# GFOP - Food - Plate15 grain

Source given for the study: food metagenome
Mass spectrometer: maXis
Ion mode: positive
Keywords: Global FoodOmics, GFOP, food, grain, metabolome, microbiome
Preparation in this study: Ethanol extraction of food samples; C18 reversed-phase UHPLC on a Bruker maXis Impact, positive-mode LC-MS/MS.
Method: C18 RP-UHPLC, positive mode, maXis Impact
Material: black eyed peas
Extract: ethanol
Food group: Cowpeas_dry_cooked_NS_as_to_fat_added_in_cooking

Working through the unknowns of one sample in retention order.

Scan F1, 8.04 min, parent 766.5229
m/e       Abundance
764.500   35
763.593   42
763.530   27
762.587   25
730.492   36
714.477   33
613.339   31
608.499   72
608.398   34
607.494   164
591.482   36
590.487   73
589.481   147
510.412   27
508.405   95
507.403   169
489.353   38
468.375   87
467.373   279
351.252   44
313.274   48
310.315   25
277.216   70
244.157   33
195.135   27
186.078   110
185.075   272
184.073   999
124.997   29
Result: A weak lead: PE 34:1;O3, C39H76NO11P, [M+H]+. (p = 0.52).
Assigned peaks: m/z 184.073 C5H15NO4P+; m/z 277.216 C18H29O2+; m/z 313.274 C19H37O3+; m/z 351.252 C21H35O4+; m/z 467.373 C28H51O5+; m/z 507.403 C31H55O5+; m/z 589.481 C37H65O5+; m/z 607.494 C37H67O6+

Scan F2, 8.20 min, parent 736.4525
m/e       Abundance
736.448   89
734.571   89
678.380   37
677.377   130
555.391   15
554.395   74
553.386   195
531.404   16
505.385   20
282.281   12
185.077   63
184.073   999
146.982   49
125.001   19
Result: Ion formula probably C38H68NNaO9P+. Another ion of the same compound would help confirm this. (p = 0.70).
Assigned peaks: m/z 146.982 C2H5NaO4P+; m/z 677.377 C35H59NaO9P+; m/z 736.448 precursor

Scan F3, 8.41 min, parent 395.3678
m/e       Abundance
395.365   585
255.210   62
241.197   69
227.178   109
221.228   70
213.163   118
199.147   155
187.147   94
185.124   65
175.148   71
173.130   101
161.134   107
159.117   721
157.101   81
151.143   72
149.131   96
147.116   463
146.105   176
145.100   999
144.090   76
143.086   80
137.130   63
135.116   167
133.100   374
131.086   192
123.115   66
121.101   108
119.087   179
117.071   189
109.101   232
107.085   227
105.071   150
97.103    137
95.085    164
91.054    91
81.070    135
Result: Ion formula probably C29H47+. (p = 0.88).
Chance of each structure: Ikshusterol, CCC(CCC(C)C1CCC2C3C(O)C=C4CC(O)CCC4(C)C3CCC12C)C(C)C as [M+H-2H2O]+ 0.19; Stigmast-4-ene-3,6-diol, CCC(CCC(C)C1CCC2C3CC(O)C4=CC(O)CCC4(C)C3CCC12C)C(C)C as [M+H-2H2O]+ 0.04; CCC(CCC(C)C1CCC2C3C=CC4=CC=CCC4(C)C3CCC12C)C(C)C as [M+H]+ 0.04; not listed 0.73
Assigned peaks: m/z 81.070 C6H9+; m/z 91.054 C7H7+; m/z 95.085 C7H11+; m/z 105.071 C8H9+; m/z 107.085 C8H11+; m/z 109.101 C8H13+; m/z 121.101 C9H13+; m/z 131.086 C10H11+; m/z 143.086 C11H11+; m/z 145.100 C11H13+; m/z 157.101 C12H13+; m/z 159.117 C12H15+; m/z 175.148 C13H19+; m/z 199.147 C15H19+; m/z 213.163 C16H21+; m/z 255.210 C19H27+; m/z 395.365 precursor
